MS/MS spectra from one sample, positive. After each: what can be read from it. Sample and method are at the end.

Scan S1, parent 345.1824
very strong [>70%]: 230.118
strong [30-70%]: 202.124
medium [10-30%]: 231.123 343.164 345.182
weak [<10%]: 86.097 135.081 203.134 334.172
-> Ion formula probably C19H25N2O4+. Retention time: 3.8 min.
Peak assignments: 345.182 C19H25N2O4+ precursor; 230.118 C14H16NO2+ (C5H9NO2 lost); 202.124 C13H16NO+ (C6H9NO3 lost); 135.081 C9H11O+; 86.097 C5H12N+
Chance of each structure for C19H24N2O4 [M+H]+: CC(C)C(NC(=O)C=Cc1ccccc1)C(=O)N1CCCC1C(=O)O 0.16; O=C(O)C1CCCN1C(=O)C1CCCN1C(=O)CCc1ccccc1 (in silico) 0.07; not listed 0.77

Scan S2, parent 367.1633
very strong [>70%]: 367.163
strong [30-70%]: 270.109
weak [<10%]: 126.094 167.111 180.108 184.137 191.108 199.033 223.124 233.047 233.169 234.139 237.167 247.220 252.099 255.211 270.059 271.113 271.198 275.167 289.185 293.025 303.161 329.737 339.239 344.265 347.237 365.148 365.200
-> Ion formula probably C19H24N2NaO4+. This scan alone may not settle the call. Retention time: 3.9 min.
Peak assignments: 367.163 C19H24N2NaO4+ precursor; 303.161 C18H23O4+ (CHN2Na lost); 270.109 C14H17NNaO3+ (C5H7NO lost); 223.124 C15H15N2+ (C4H9NaO4 lost); 191.108 C12H15O2+ (C7H9N2NaO2 lost)

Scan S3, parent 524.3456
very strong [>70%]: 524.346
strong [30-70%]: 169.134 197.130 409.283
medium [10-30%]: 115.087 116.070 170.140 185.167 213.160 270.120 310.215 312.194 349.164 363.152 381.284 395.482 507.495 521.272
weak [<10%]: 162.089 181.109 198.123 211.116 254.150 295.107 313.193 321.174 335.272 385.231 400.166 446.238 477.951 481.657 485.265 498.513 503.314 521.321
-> Ion formula probably C26H46N5O6+. Retention time: 3.8 min.
Peak assignments: 524.346 C26H46N5O6+ precursor; 385.231 C19H33N2O6+ (C7H13N3 lost); 381.284 C20H37N4O3+ (C6H9NO3 lost); 349.164 C19H25O6+ (C7H21N5 lost); 321.174 C12H25N4O6+; 312.194 C15H26N3O4+; 310.215 C16H28N3O3+; 270.120 C10H16N5O4+; 254.150 C12H20N3O3+; 213.160 C11H21N2O2+; 198.123 C9H16N3O2+; 197.130 C10H17N2O2+; 169.134 C9H17N2O+; 116.070 C5H10NO2+; 115.087 C5H11N2O+
Chance of each structure for C26H45N5O6 [M+H]+: CC(C)CC(NC(=O)C(N)C(C)C)C(=O)N1CCCC1C(=O)NC(C(=O)N1CCCC1C(=O)O)C(C)C 0.15; CC(C)CC(NC(=O)C(NC(=O)C1CCCN1C(=O)C(N)C(C)C)C(C)C)C(=O)N1CCCC1C(=O)O 0.04; not listed 0.81

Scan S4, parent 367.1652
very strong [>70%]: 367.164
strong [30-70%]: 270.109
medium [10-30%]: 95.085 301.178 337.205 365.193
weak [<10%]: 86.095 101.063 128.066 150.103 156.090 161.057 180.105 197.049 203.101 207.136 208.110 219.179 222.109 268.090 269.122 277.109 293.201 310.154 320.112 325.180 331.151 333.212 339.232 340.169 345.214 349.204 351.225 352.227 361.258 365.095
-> Ion formula probably C19H24N2NaO4+. This scan alone may not settle the call. Retention time: 3.8 min.

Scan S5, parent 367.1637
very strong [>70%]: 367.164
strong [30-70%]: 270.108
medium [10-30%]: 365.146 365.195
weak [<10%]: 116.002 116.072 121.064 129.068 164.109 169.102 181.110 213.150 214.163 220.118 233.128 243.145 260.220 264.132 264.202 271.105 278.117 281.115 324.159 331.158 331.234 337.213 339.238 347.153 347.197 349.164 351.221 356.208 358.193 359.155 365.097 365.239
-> Ion formula probably C19H24N2NaO4+. This scan alone may not settle the call. Retention time: 3.8 min.

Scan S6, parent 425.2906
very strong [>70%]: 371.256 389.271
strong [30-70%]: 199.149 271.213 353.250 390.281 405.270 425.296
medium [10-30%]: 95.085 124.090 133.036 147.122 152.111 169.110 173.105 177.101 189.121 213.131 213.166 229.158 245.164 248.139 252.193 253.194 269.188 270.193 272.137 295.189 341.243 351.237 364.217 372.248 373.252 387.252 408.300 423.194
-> Ion formula probably C24H41O6+. Retention time: 3.8 min.

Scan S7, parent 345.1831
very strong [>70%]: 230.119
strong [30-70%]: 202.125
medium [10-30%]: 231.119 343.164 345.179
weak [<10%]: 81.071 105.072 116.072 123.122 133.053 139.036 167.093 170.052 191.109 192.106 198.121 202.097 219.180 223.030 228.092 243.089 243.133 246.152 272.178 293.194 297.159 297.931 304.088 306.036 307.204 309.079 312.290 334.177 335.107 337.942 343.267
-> Ion formula probably C19H25N2O4+. This scan alone may not settle the call. Retention time: 3.8 min.
Peak assignments: 345.179 C19H25N2O4+ precursor; 297.159 C18H21N2O2+ (CH4O2 lost); 243.133 C11H19N2O4+ (C8H6 lost); 230.119 C14H16NO2+ (C5H9NO2 lost); 116.072 C5H10NO2+; 81.071 C6H9+
Chance of each structure for C19H24N2O4 [M+H]+: CC(C)C(NC(=O)C=Cc1ccccc1)C(=O)N1CCCC1C(=O)O 0.12; O=C(O)C1CCCN1C(=O)C1CCCN1C(=O)CCc1ccccc1 (in silico) 0.05; not listed 0.83

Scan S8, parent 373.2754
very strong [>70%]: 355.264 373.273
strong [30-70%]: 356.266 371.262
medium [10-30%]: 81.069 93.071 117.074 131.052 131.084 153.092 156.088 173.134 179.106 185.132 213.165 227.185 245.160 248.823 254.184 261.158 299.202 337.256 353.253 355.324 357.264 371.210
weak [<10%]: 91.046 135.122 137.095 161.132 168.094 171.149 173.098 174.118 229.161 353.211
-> Ion formula probably C24H37O3+. Retention time: 3.9 min.

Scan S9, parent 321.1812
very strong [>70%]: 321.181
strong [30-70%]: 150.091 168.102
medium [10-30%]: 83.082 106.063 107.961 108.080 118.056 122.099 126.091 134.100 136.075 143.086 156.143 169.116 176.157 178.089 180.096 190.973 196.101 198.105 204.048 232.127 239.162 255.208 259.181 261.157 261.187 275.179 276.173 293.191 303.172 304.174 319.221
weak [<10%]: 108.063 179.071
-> Ion formula probably C17H25N2O4+. Retention time: 3.8 min.

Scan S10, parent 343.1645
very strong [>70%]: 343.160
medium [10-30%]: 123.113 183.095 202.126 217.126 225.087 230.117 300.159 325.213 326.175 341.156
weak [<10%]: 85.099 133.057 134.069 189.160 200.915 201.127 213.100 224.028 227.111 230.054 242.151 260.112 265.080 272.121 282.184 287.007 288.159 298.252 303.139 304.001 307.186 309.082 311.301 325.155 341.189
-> The ion is C17H24N2NaO4+. Another ion of the same compound would help confirm this. Retention time: 3.8 min.

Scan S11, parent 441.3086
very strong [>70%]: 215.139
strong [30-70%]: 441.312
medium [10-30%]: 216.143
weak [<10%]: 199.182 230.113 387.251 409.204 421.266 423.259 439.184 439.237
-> Likely formula C22H40N4O5 ([M+H]+, ion C22H41N4O5+). This scan alone may not settle the call. Retention time: 3.9 min.
Peak assignments: 441.312 C22H41N4O5+ precursor; 230.113 C9H16N3O4+; 215.139 C10H19N2O3+
Chance of each structure for C22H40N4O5 [M+H]+: CCC(C)C(NC(=O)C(N)CC(C)C)C(=O)N1CCCC1C(=O)NC(C(=O)O)C(C)C (in silico) 0.04; CC(C)CC(N)C(=O)NC(CC(C)C)C(=O)N1CCCC1C(=O)NC(C(=O)O)C(C)C (in silico) 0.03; CCC(C)C(N)C(=O)NC(CC(C)C)C(=O)N1CCCC1C(=O)NC(C(=O)O)C(C)C (in silico) 0.03; not listed 0.90

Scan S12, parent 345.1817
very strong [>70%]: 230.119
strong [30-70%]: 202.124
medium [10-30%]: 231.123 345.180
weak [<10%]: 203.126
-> Likely formula C19H24N2O4 ([M+H]+, ion C19H25N2O4+). Retention time: 3.9 min.
Peak assignments: 345.180 C19H25N2O4+ precursor; 230.119 C14H16NO2+ (C5H9NO2 lost); 202.124 C13H16NO+ (C6H9NO3 lost)
Chance of each structure for C19H24N2O4 [M+H]+: CC(C)C(NC(=O)C=Cc1ccccc1)C(=O)N1CCCC1C(=O)O 0.16; O=C(O)C1CCCN1C(=O)C1CCCN1C(=O)CCc1ccccc1 (in silico) 0.07; not listed 0.77

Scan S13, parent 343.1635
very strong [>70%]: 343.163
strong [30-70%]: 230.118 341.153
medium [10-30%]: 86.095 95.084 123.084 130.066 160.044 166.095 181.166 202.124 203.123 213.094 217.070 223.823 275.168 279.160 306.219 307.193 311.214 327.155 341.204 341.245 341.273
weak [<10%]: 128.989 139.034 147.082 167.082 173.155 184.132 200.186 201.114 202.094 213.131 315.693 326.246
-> The ion is C17H24N2NaO4+. Another ion of the same compound would help confirm this. Retention time: 3.8 min.

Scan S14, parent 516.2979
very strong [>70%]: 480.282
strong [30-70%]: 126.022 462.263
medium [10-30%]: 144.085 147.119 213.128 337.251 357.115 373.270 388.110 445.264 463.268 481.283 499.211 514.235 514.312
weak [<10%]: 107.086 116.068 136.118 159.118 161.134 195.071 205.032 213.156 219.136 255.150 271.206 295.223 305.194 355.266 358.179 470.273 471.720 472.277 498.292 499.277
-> Likely formula C26H45NO7S ([M+H]+, ion C26H46NO7S+). Likely class: Steroids and steroid derivatives. Retention time: 3.9 min.
Peak assignments: 499.277 C26H43O7S+ (NH3 lost); 498.292 C26H44NO6S+ (H2O lost); 480.282 C26H42NO5S+ (2 H2O lost); 472.277 C24H42NO6S+ (C2H4O lost); 373.270 C24H37O3+ (C2H9NO4S lost); 337.251 C24H33O+ (C2H13NO6S lost); 219.136 C14H19O2+; 213.128 C15H17O+; 205.032 C11H9O2S+; 161.134 C9H21S+; 159.118 C9H19S+; 147.119 C8H19S+; 144.085 C7H14NS+; 126.022 C2H8NO3S+; 107.086 C8H11+
Chance of each structure for C26H45NO7S [M+H]+: CC(CCC(=O)O)C1CCC2C3C(O)CC4CC(NCCS(=O)(=O)O)CCC4(C)C3CC(O)C12C 0.22; taurohyocholic acid, CC(CCC(=O)NCCS(=O)(=O)O)C1CCC2C3C(O)C(O)C4CC(O)CCC4(C)C3CCC12C 0.15; CC(CCC(=O)NCCS(=O)(=O)O)C1CCC2C3(O)CCC4CC(O)CCC4(C)C3CC(O)C12C 0.07; CC(CCC(=O)O)C1CCC2C3C(O)CC4CC(O)(NCCS(=O)(=O)O)CCC4(C)C3CCC12C (in silico) 0.03; not listed 0.53

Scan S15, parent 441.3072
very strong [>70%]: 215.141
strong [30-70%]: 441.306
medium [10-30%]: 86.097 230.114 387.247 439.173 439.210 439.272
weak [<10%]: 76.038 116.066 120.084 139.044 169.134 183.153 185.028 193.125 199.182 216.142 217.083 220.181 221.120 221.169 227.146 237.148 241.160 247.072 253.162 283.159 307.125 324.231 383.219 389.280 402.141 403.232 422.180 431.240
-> Likely formula C22H40N4O5 ([M+H]+, ion C22H41N4O5+). This scan alone may not settle the call. Retention time: 3.9 min.
Peak assignments: 441.306 C22H41N4O5+ precursor; 241.160 C17H21O+; 237.148 C14H21O3+; 230.114 C9H16N3O4+; 220.181 C13H22N3+; 217.083 C8H13N2O5+; 199.182 C11H23N2O+; 169.134 C9H17N2O+; 86.097 C5H12N+
Chance of each structure for C22H40N4O5 [M+H]+: CCC(C)C(NC(=O)C(N)CC(C)C)C(=O)N1CCCC1C(=O)NC(C(=O)O)C(C)C (in silico) 0.04; CC(C)CC(N)C(=O)NC(CC(C)C)C(=O)N1CCCC1C(=O)NC(C(=O)O)C(C)C (in silico) 0.03; CCC(C)C(N)C(=O)NC(CC(C)C)C(=O)N1CCCC1C(=O)NC(C(=O)O)C(C)C (in silico) 0.03; not listed 0.90

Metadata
Sample origin: Mus musculus
Acquired on: maXis
Preparation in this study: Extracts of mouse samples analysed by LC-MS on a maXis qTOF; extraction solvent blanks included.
Genotype: Cd8a knockout
Model: MUP-uPA
Study: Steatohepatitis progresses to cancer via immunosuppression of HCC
